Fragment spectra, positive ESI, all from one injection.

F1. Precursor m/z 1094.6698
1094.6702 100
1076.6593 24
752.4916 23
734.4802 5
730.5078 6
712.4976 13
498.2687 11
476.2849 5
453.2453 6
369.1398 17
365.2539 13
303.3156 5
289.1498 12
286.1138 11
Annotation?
Neutral losses: H2O to 1076.6593. Retention 6.5 min.

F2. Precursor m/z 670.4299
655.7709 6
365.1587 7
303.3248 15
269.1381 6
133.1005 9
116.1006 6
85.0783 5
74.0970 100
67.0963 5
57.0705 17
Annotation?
Fragments with one fitting formula: 74.0970 C4H12N+. Formula candidates: C32H65NO11P+ (score 0.17, explains 43%). Retention 6.5 min.

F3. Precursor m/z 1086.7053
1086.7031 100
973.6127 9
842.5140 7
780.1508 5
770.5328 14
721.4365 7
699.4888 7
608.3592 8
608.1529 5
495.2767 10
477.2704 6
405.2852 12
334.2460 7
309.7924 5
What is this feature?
Ion formula probably C55H97N7NaO13+. This scan alone may not settle the call. (p = 0.73). Retention 6.5 min.

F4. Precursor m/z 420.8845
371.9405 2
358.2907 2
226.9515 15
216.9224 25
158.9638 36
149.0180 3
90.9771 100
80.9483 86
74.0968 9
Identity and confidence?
Likely inorganic or metal-containing ion. (p = 0.80). Retention 6.5 min.

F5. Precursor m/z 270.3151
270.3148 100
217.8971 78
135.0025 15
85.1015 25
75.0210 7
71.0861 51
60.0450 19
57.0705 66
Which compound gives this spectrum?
The ion is C18H40N+. Class: Organonitrogen compounds. (p = 1.00). Retention 6.6 min.

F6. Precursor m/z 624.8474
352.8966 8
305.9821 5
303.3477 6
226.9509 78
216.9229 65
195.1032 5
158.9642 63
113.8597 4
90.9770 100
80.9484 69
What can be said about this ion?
Likely inorganic or metal-containing ion. (p = 0.80). Retention 6.6 min.

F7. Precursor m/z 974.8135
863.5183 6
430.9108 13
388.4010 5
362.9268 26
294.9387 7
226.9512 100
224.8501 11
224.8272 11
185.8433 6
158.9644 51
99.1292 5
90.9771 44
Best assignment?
Reads as salt cluster ion (C14H10O24F6Na13+). (p = 0.88). Retention 6.7 min.

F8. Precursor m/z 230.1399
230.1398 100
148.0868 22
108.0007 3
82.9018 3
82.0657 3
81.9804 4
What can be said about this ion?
Likely formula C12H15N5 ([M+H]+, ion C12H16N5+). (p = 0.81). Retention 6.7 min.

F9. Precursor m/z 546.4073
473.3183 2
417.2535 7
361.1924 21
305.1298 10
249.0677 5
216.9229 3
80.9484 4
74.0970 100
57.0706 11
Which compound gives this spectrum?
Fragments with one fitting formula: 74.0970 C4H12N+. Formula candidates: C33H57NO3P+ (score 0.13, explains 60%). Retention 6.7 min.

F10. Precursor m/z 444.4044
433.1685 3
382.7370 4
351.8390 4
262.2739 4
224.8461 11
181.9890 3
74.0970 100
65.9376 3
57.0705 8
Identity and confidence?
The ion is C26H54NO4+. This scan alone may not settle the call. (p = 0.92). Retention 6.7 min.
Chance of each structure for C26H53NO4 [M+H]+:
  (1-hydroxy-3-octadecoxypropan-2-yl) N-butylcarbamate, CCCCCCCCCCCCCCCCCCOCC(CO)OC(=O)NCCCC 19%
  none of these 81%

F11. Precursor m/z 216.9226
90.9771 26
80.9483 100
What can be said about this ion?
Reads as salt cluster ion (C2H2O4ClNa4+). (p = 0.97). Retention 6.8 min.

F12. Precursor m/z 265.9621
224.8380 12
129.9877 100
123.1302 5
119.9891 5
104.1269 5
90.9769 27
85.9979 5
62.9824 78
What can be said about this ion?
Likely inorganic or metal-containing ion. (p = 0.80). Retention 6.8 min.

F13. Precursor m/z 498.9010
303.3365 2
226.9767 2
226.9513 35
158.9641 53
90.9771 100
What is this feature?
Reads as salt cluster ion (C7H3O10F6Na6+). (p = 0.96). Retention 6.8 min.

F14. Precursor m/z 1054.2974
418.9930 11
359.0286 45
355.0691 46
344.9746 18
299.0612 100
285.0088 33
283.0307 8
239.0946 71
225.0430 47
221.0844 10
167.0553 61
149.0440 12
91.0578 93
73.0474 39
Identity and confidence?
Likely siloxane background ion. (p = 0.95). Retention 6.8 min.

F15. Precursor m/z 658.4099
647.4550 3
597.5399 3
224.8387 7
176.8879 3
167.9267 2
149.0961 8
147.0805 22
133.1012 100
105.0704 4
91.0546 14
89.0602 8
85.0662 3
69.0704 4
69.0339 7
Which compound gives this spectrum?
Fragments with one fitting formula: 149.0961 C10H13O+, 133.1012 C10H13+, 91.0546 C7H7+. Formula candidates: C41H56NO6+ (score 0.65, explains 74%). Retention 6.8 min.

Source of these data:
Source: Bacillus subtilis
MS platform: Q Exactive HF
Preparation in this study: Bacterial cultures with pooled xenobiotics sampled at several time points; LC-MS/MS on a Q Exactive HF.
Run details: time: time point 6; method: Q Exactive HF
Dataset: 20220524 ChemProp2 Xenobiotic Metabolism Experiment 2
